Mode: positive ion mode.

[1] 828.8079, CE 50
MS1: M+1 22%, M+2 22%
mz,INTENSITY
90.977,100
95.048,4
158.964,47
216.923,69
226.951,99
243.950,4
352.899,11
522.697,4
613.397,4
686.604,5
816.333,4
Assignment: Likely salt cluster ion: C11H11O22ClNa13+. Confidence 0.81. RT = 497 s

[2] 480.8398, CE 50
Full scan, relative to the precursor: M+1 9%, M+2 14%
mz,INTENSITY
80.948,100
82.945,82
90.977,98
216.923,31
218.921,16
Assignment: Likely inorganic or metal-containing ion. Confidence 0.80. RT = 497 s

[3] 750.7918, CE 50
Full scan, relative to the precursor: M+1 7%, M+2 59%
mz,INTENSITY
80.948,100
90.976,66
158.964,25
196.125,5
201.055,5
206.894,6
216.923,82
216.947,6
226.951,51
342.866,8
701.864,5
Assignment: Likely salt cluster ion: C9H9O18Cl2Na12+. Confidence 0.92. RT = 497 s

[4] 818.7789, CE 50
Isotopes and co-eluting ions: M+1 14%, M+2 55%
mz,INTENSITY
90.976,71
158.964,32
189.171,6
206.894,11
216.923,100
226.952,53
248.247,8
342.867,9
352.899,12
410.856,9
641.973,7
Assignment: Likely salt cluster ion: C10H10O20Cl2Na13+. Confidence 0.88. RT = 497 s

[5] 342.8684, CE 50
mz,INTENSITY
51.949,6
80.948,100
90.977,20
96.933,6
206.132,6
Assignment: Likely inorganic or metal-containing ion. Confidence 0.65. RT = 497 s

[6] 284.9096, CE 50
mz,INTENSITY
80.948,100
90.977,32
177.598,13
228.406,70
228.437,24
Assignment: Likely salt cluster ion: C3H3O6ClNa5+. Confidence 0.95. RT = 497 s

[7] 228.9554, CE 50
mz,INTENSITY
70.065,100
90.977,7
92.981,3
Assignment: Likely inorganic or metal-containing ion. This scan alone may not settle the call. Confidence 0.78. The spectrum may be mixed. RT = 497 s

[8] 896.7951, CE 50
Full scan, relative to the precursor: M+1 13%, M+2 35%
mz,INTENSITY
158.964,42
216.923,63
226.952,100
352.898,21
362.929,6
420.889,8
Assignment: Likely salt cluster ion: C12H12O24ClNa14+. Confidence 0.86. RT = 498 s

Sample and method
Organism or sample type: Escherichia coli
MS platform: Thermo Orbitrap Exploris 240
Strain: clinical isolate
Material: culture supernatant
Dose: 4x MIC
Time: 2 h
Project: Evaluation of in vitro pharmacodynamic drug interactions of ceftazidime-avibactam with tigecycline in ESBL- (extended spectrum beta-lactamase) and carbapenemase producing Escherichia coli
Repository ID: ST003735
